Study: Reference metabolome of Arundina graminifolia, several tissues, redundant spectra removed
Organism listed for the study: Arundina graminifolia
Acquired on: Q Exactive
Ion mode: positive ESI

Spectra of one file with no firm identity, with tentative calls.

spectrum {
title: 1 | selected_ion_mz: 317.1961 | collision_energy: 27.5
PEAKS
(153.1276, 100) C10H17O+
(302.0428, 41)
(153.0184, 29) C7H5O4+
(81.0707, 28) C6H9+
(135.1170, 26) C10H15+
(71.0500, 25) C4H7O+
(93.0707, 21) C7H9+
(274.0480, 18)
(107.0859, 16) C8H11+
(85.0291, 13) C4H5O2+
(257.0453, 13)
(285.0399, 11)
(79.0548, 10) C6H7+
(229.0497, 9)
(273.0400, 9)
(217.0504, 9)
(92.0265, 8)
(245.0446, 7)
(109.1016, 7) C8H13+
(121.0288, 6) C7H5O2+
(228.0432, 6)
(246.0517, 6)
}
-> C16H29O6+; most likely C16H28O6 as [M+H]+. No structure assigned. Estimated probability 0.82.

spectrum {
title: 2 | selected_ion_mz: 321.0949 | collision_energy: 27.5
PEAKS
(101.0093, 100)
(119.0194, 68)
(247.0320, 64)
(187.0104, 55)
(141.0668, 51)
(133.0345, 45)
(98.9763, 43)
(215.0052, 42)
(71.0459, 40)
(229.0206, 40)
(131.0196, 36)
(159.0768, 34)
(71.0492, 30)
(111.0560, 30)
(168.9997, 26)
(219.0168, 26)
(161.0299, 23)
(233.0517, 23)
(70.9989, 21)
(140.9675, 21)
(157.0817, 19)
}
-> Low-mass fragments fit 159.0768 C6H11N2O3+, 111.0560 C5H7N2O+, 71.0492 C4H7O+.

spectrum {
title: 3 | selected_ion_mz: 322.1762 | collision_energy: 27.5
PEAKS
(72.0816, 100) C4H10N+
(120.0811, 52) C8H10N+
(166.0864, 29) C9H12NO2+
(223.1079, 20) C11H15N2O3+ (C5H9NO lost)
(55.0551, 13) C4H7+
(157.0973, 12) C7H13N2O2+
(70.0660, 8) C4H8N+
(177.1024, 6) C10H13N2O+
(129.1024, 5) C6H13N2O+
(84.0816, 3)
(86.0972, 2)
}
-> [M+H]+ of C16H23N3O4; a weak lead is Val-Gly-Phe, CC(C)C(N)C(=O)NCC(=O)NC(Cc1ccccc1)C(=O)O or something close to it. Estimated probability 0.66.
Chance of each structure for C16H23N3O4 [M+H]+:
- 66% Val-Gly-Phe, CC(C)C(N)C(=O)NCC(=O)NC(Cc1ccccc1)C(=O)O
- 34% something else

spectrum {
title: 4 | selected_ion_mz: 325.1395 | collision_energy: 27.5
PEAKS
(191.0816, 100) C10H11N2O2+
(307.1288, 29) C15H19N2O5+ (H2O lost)
(325.1393, 22) C15H21N2O6+ (precursor)
(69.0343, 17) C4H5O+
(81.0342, 16) C5H5O+
(163.0391, 12) C9H7O3+
(173.0712, 11) C10H9N2O+
(147.0918, 8) C9H11N2+
(99.0447, 7) C5H7O2+
(145.0761, 7) C9H9N2+
(175.0870, 7) C10H11N2O+
(118.0653, 6) C8H8N+
(71.0500, 5) C4H7O+
(57.0344, 3)
(53.0394, 2)
(55.0187, 2)
(149.0236, 2)
(117.0551, 2)
}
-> Likely Quinoxalinedione + 2Methyl +, Cc1cc2[nH]c(=O)c(=O)n(CC(O)C(O)C(O)CO)c2cc1C (C15H20N2O6, [M+H]+). Estimated probability 0.83.
Chance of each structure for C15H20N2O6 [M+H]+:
- 83% Quinoxalinedione + 2Methyl +, Cc1cc2[nH]c(=O)c(=O)n(CC(O)C(O)C(O)CO)c2cc1C
- 17% something else

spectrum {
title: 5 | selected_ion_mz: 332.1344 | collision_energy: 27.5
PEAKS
(108.0813, 100) C7H10N+
(152.0708, 65) C8H10NO2+
(332.1342, 41) C14H22NO8+ (precursor)
(314.1235, 32) C14H20NO7+ (H2O lost)
(124.0760, 16) C7H10NO+
(136.0758, 12) C8H10NO+
(134.0603, 10) C8H8NO+
(69.0344, 7) C4H5O+
(170.0813, 7) C8H12NO3+
(85.0291, 6) C4H5O2+
(106.0657, 5) C7H8N+
(123.0681, 5)
(97.0291, 4)
(61.0292, 2)
(81.0341, 2)
(170.0521, 2)
(67.0551, 2)
}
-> [M+H]+ of C14H21NO8; a weak lead is Pyridoxine + O-Hex, Cc1ncc(COC2OC(CO)C(O)C(O)C2O)c(CO)c1O or something close to it. Class: Pyridines and derivatives. Estimated probability 0.68.
Chance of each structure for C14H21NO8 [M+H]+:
- 24% Pyridoxine + O-Hex, Cc1ncc(COC2OC(CO)C(O)C(O)C2O)c(CO)c1O
- 6% Cc1ncc(COCC2OC(O)C(O)C(O)C2O)c(CO)c1O
- 4% Cc1ncc(COC2(CO)OC(CO)C(O)C2O)c(CO)c1O
- 66% something else

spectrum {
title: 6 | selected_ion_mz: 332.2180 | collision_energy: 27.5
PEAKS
(173.1286, 100) C8H17N2O2+
(86.0971, 89) C5H12N+
(60.0453, 23) C2H6NO+
(201.1234, 22) C9H17N2O3+
(128.1071, 13) C7H14NO+
(87.0559, 10) C3H7N2O+
(69.0707, 8) C5H9+
(98.9847, 7)
(132.1020, 4) C6H14NO2+
(219.1340, 3)
(188.0383, 2)
(70.0659, 2)
(105.0662, 2)
}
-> [M+H]+ of C15H29N3O5; a weak lead is Ser-Ile-Leu, CCC(C)C(NC(=O)C(N)CO)C(=O)NC(CC(C)C)C(=O)O or something close to it. Class: Carboxylic acids and derivatives. Estimated probability 0.51.
Chance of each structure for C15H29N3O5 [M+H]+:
- 16% Ser-Ile-Ile, CCC(C)C(NC(=O)C(NC(=O)C(N)CO)C(C)CC)C(=O)O
- 10% Ser-Ile-Leu, CCC(C)C(NC(=O)C(N)CO)C(=O)NC(CC(C)C)C(=O)O
- 4% Ser-Leu-Leu, CC(C)CC(NC(=O)C(CC(C)C)NC(=O)C(N)CO)C(=O)O
- 4% Ser-Leu-Ile, CCC(C)C(NC(=O)C(CC(C)C)NC(=O)C(N)CO)C(=O)O
- 66% something else

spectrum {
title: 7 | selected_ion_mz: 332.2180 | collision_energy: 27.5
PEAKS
(173.1287, 100) C8H17N2O2+
(86.0971, 82) C5H12N+
(201.1236, 26) C9H17N2O3+
(60.0453, 19) C2H6NO+
(87.0560, 12) C3H7N2O+
(128.1073, 10) C7H14NO+
(132.1022, 7) C6H14NO2+
(98.9848, 5)
(245.1855, 3)
}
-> [M+H]+ of C15H29N3O5; a weak lead is Ser-Ile-Leu, CCC(C)C(NC(=O)C(N)CO)C(=O)NC(CC(C)C)C(=O)O or something close to it. Estimated probability 0.51.
Chance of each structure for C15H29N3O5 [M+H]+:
- 16% Ser-Ile-Ile, CCC(C)C(NC(=O)C(NC(=O)C(N)CO)C(C)CC)C(=O)O
- 10% Ser-Ile-Leu, CCC(C)C(NC(=O)C(N)CO)C(=O)NC(CC(C)C)C(=O)O
- 4% Ser-Leu-Leu, CC(C)CC(NC(=O)C(CC(C)C)NC(=O)C(N)CO)C(=O)O
- 4% Ser-Leu-Ile, CCC(C)C(NC(=O)C(CC(C)C)NC(=O)C(N)CO)C(=O)O
- 66% something else

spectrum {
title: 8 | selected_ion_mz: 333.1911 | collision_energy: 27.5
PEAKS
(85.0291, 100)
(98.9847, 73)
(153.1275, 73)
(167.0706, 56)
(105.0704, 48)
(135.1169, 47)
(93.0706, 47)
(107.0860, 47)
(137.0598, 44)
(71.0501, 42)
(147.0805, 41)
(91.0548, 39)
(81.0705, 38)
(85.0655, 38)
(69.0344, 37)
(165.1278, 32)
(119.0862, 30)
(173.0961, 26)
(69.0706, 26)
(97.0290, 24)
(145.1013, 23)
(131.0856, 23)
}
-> Mass differences fit C6H12O6 to 153.1275. Low-mass fragments fit 165.1278 C11H17O+, 153.1275 C10H17O+, 135.1169 C10H15+, 131.0856 C10H11+, 119.0862 C9H11+, 107.0860 C8H11+, 105.0704 C8H9+, 97.0290 C5H5O2+, 93.0706 C7H9+, 91.0548 C7H7+, 85.0655 C5H9O+, 85.0291 C4H5O2+, 81.0705 C6H9+. Commonly read as 91.0548 (benzyl or tropylium), though other structures fit.

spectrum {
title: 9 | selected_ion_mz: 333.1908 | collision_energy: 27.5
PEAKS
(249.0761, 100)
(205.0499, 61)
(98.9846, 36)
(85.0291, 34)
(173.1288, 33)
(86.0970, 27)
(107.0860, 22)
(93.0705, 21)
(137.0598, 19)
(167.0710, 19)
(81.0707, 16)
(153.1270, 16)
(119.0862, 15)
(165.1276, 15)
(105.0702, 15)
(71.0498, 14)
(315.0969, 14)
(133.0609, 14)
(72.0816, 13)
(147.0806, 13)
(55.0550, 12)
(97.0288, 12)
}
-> Mass differences fit C6H12O6 to 153.1270. Low-mass fragments fit 173.1288 C8H17N2O2+, 165.1276 C11H17O+, 119.0862 C9H11+, 107.0860 C8H11+, 105.0702 C8H9+, 97.0288 C5H5O2+, 93.0705 C7H9+, 86.0970 C5H12N+, 85.0291 C4H5O2+, 71.0498 C4H7O+. Commonly read as 86.0970 (leucine or isoleucine immonium), though other structures fit.

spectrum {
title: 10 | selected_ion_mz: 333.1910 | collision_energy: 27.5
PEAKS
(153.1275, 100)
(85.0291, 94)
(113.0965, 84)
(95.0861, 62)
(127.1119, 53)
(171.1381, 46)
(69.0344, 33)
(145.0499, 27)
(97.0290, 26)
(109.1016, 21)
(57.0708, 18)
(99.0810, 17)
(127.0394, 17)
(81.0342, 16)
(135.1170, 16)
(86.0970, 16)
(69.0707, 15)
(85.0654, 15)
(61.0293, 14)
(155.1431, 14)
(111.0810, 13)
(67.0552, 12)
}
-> Mass differences fit C6H10O5 to 171.1381, C6H12O6 to 153.1275. Low-mass fragments fit 171.1381 C10H19O2+, 155.1431 C10H19O+, 153.1275 C10H17O+, 145.0499 C6H9O4+, 135.1170 C10H15+, 127.1119 C8H15O+, 127.0394 C6H7O3+, 113.0965 C7H13O+, 111.0810 C7H11O+, 109.1016 C8H13+, 99.0810 C6H11O+, 97.0290 C5H5O2+, 95.0861 C7H11+, 86.0970 C5H12N+, 85.0654 C5H9O+, 85.0291 C4H5O2+, 81.0342 C5H5O+. Commonly read as 86.0970 (leucine or isoleucine immonium), though other structures fit.

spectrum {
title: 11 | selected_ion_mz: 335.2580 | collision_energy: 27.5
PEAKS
(335.2582, 100) C21H35O3+ (precursor)
(81.0706, 81) C6H9+
(67.0551, 68) C5H7+
(95.0861, 61) C7H11+
(93.0705, 44) C7H9+
(79.0550, 37) C6H7+
(109.1016, 26) C8H13+
(107.0860, 25) C8H11+
(121.1015, 22) C9H13+
(57.0344, 21) C3H5O+
(91.0548, 19) C7H7+
(135.1170, 18) C10H15+
(55.0551, 16) C4H7+
(105.0703, 15) C8H9+
(69.0707, 14) C5H9+
(243.2110, 13) C18H27+ (C3H8O3 lost)
(261.2216, 13) C18H29O+ (C3H6O2 lost)
(149.1327, 12) C11H17+
(119.0859, 10) C9H11+
(133.1015, 10) C10H13+
(123.1170, 10) C9H15+
(83.0862, 9) C6H11+
}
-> Tentatively the lipid MG 18:3 (C21H36O4, [M+H-H2O]+). Estimated probability 0.60.

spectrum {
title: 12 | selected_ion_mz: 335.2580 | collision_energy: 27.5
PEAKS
(67.0551, 100) C5H7+
(335.2582, 95) C21H35O3+ (precursor)
(81.0706, 92) C6H9+
(95.0861, 68) C7H11+
(93.0705, 50) C7H9+
(79.0549, 48) C6H7+
(109.1016, 28) C8H13+
(91.0549, 26) C7H7+
(107.0859, 26) C8H11+
(55.0551, 25) C4H7+
(57.0344, 25) C3H5O+
(69.0707, 20) C5H9+
(121.1015, 19) C9H13+
(135.1169, 16) C10H15+
(105.0704, 15) C8H9+
(119.0858, 12) C9H11+
(123.1169, 10) C9H15+
(261.2209, 10)
(133.1014, 9) C10H13+
(149.1325, 8) C11H17+
(83.0861, 8) C6H11+
(131.0861, 7) C10H11+
}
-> Tentatively the lipid MG 18:3 (C21H36O4, [M+H-H2O]+). Estimated probability 0.60.

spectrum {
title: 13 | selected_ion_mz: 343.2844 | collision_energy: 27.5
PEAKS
(81.0706, 100) C6H9+
(69.0708, 96) C5H9+
(121.1016, 94) C9H13+
(95.0862, 85) C7H11+
(67.0551, 80) C5H7+
(233.2266, 80) C17H29+
(135.1170, 77) C10H15+
(93.0706, 76) C7H9+
(55.0552, 74) C4H7+
(251.2373, 67) C17H31O+ (C3H8O3 lost)
(83.0863, 62) C6H11+
(79.0550, 57) C6H7+
(107.0860, 49) C8H11+
(57.0708, 45) C4H9+
(97.1018, 41) C7H13+
(109.1016, 40) C8H13+
(97.0654, 34) C6H9O+
(149.1328, 34) C11H17+
(71.0864, 33) C5H11+
(325.2762, 29)
(123.1170, 19) C9H15+
(163.1486, 19) C12H19+
}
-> C20H39O4+; most likely C20H38O4 as [M+H]+. No structure assigned. Estimated probability 0.72.

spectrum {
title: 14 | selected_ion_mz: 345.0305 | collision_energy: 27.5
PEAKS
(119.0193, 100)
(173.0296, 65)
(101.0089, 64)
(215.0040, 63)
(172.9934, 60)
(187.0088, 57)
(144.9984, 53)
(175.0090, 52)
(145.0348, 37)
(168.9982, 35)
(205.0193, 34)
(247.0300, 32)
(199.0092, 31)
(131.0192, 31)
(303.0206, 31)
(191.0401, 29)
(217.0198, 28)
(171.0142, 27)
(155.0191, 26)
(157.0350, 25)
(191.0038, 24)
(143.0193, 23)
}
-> Mass differences fit C2H2O to 303.0206, C6H8O6 to 168.9982.

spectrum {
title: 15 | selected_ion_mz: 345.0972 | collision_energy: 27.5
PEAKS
(345.0970, 100) C18H17O7+ (precursor)
(315.0503, 63) C16H11O7+ (C2H6 lost)
(330.0735, 20) C17H14O7+•
(255.0299, 17)
(287.0557, 11) C15H11O6+ (C3H6O lost)
(287.0919, 8) C16H15O5+ (C2H2O2 lost)
(299.0561, 5) C16H11O6+ (C2H6O lost)
(227.0705, 5) C14H11O3+
(178.0627, 5)
(137.0599, 5) C8H9O2+
(300.0271, 5)
(315.0848, 4)
(216.0415, 4)
(259.0598, 4)
(255.0660, 4) C15H11O4+ (C3H6O3 lost)
(283.0611, 4) C16H11O5+ (C2H6O2 lost)
(269.0456, 3) C15H9O5+ (C3H8O2 lost)
(199.0754, 3) C13H11O2+
(244.0367, 3)
(297.0399, 3) C16H9O6+ (C2H8O lost)
(283.0245, 3)
(153.0183, 2)
}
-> [M+H]+ of C18H16O7; a weak lead is 7-demethylrobustigenin, COc1cc(OC)c(-c2coc3cc(O)cc(O)c3c2=O)cc1OC or something close to it. Estimated probability 0.51.
Chance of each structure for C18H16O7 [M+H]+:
- 42% 7-demethylrobustigenin, COc1cc(OC)c(-c2coc3cc(O)cc(O)c3c2=O)cc1OC
- 58% something else

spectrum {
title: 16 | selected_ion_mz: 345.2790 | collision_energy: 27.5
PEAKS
(107.0860, 100) C8H11+
(93.0705, 84) C7H9+
(95.0862, 72) C7H11+
(217.1953, 70) C16H25+
(135.1170, 64) C10H15+
(99.0446, 62) C5H7O2+
(121.1015, 58) C9H13+
(119.0859, 54) C9H11+
(81.0706, 54) C6H9+
(105.0705, 54) C8H9+
(109.1017, 42) C8H13+
(161.1327, 40) C12H17+
(133.1015, 39) C10H13+
(345.2798, 36) C23H37O2+ (precursor)
(91.0547, 32) C7H7+
(149.1329, 30) C11H17+
(147.1170, 29) C11H15+
(67.0551, 27) C5H7+
(79.0549, 27) C6H7+
(71.0499, 26) C4H7O+
(69.0707, 24) C5H9+
(159.1174, 21) C12H15+
}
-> Tentatively the lipid FA 22:4;O methyl ester (C23H38O3, [M+H-H2O]+). Estimated probability 0.56.

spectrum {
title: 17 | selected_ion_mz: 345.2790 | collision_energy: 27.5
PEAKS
(81.0706, 100) C6H9+
(107.0860, 93) C8H11+
(217.1953, 90) C16H25+
(121.1015, 84) C9H13+
(95.0861, 81) C7H11+
(119.0860, 73) C9H11+
(161.1326, 70) C12H17+
(93.0705, 70) C7H9+
(105.0705, 67) C8H9+
(99.0447, 63) C5H7O2+
(135.1169, 63) C10H15+
(125.0963, 57) C8H13O+
(109.1017, 49) C8H13+
(133.1015, 48) C10H13+
(69.0707, 41) C5H9+
(147.1170, 37) C11H15+
(345.2841, 37)
(159.1173, 37) C12H15+
(55.0551, 35) C4H7+
(149.1329, 32) C11H17+
(201.1643, 32) C15H21+
(327.2696, 31) C23H35O+ (H2O lost)
}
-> Tentatively the lipid FA 22:4;O methyl ester (C23H38O3, [M+H-H2O]+). Estimated probability 0.56.

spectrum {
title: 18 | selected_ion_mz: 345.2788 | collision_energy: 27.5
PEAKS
(109.1016, 100) C8H13+
(81.0706, 59) C6H9+
(93.0705, 57) C7H9+
(121.1015, 46) C9H13+
(67.0551, 46) C5H7+
(175.1483, 43) C13H19+
(137.0962, 41) C9H13O+
(95.0862, 39) C7H11+
(119.0859, 37) C9H11+
(107.0861, 29) C8H11+
(345.2791, 27) C23H37O2+ (precursor)
(135.1171, 27) C10H15+
(79.0551, 24) C6H7+
(105.0704, 23) C8H9+
(133.1014, 22) C10H13+
(219.1756, 20) C15H23O+
(147.1169, 18) C11H15+
(69.0707, 18) C5H9+
(91.0547, 17) C7H7+
(151.1122, 12) C10H15O+
(55.0551, 11) C4H7+
(145.1014, 11) C11H13+
}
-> Tentatively the lipid FA 22:4;O methyl ester (C23H38O3, [M+H-H2O]+). Estimated probability 0.56.

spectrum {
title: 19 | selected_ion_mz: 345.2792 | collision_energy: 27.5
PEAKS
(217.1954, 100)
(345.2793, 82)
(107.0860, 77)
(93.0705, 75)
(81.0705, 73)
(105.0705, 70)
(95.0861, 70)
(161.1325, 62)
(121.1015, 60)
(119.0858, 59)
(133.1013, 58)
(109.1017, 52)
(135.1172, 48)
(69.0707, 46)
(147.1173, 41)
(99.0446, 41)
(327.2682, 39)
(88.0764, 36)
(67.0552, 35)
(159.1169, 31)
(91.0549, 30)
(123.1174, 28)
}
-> Mass differences fit H2O to 327.2682. Low-mass fragments fit 161.1325 C12H17+, 159.1169 C12H15+, 147.1173 C11H15+, 135.1172 C10H15+, 133.1013 C10H13+, 123.1174 C9H15+, 121.1015 C9H13+, 119.0858 C9H11+, 109.1017 C8H13+, 107.0860 C8H11+, 105.0705 C8H9+, 99.0446 C5H7O2+, 95.0861 C7H11+, 93.0705 C7H9+, 91.0549 C7H7+, 88.0764 C4H10NO+, 81.0705 C6H9+. Commonly read as 91.0549 (benzyl or tropylium), though other structures fit.

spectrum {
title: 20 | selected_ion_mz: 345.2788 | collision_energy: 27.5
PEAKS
(95.0862, 100) C7H11+
(81.0707, 94) C6H9+
(107.0861, 83) C8H11+
(93.0705, 78) C7H9+
(121.1015, 75) C9H13+
(109.1016, 64) C8H13+
(119.0859, 55) C9H11+
(105.0705, 54) C8H9+
(133.1015, 49) C10H13+
(345.2790, 49) C23H37O2+ (precursor)
(135.1171, 42) C10H15+
(67.0552, 39) C5H7+
(327.2684, 38) C23H35O+ (H2O lost)
(125.0965, 38) C8H13O+
(159.1172, 38) C12H15+
(147.1172, 35) C11H15+
(161.1330, 35) C12H17+
(145.1013, 32) C11H13+
(69.0344, 32) C4H5O+
(79.0548, 31) C6H7+
(189.1644, 27) C14H21+
(69.0707, 27) C5H9+
}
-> Tentatively the lipid FA 22:4;O methyl ester (C23H38O3, [M+H-H2O]+). Estimated probability 0.56.

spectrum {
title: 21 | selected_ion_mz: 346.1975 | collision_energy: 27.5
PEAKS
(86.0971, 100) C5H12N+
(72.0816, 70) C4H10N+
(185.1650, 59) C10H21N2O+
(213.1600, 23) C11H21N2O2+
(233.1137, 6) C9H17N2O5+
(136.0758, 6) C8H10NO+
(55.0552, 5) C4H7+
(137.0797, 5)
(70.0659, 3)
(91.0549, 3)
}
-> Best ion formula, uncertain: C15H28N3O6+. This spectrum alone may not be enough to confirm it. Estimated probability 0.56.

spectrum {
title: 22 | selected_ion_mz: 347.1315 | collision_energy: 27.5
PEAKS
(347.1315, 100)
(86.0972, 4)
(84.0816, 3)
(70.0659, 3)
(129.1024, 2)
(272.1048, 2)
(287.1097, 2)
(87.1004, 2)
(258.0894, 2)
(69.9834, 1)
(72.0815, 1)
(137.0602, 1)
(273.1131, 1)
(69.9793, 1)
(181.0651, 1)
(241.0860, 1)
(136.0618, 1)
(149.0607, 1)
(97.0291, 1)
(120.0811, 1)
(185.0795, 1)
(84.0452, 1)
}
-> Mass differences fit C6H10O5 to 185.0795. Low-mass fragments fit 137.0602 C8H9O2+, 136.0618 C5H6N5+, 129.1024 C6H13N2O+, 120.0811 C8H10N+, 97.0291 C5H5O2+, 86.0972 C5H12N+. Commonly read as 136.0618 (protonated adenine), 120.0811 (phenylalanine immonium), 86.0972 (leucine or isoleucine immonium), though other structures fit.
